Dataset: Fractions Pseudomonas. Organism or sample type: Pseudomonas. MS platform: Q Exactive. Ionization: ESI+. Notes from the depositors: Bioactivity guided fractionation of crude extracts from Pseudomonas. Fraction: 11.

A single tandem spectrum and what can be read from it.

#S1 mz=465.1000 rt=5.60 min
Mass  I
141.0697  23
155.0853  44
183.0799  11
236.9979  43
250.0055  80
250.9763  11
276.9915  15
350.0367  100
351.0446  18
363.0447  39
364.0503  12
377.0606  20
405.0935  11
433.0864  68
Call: Small ions: 155.0853 C12H11+, 141.0697 C11H9+. Formula: undetermined. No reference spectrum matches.
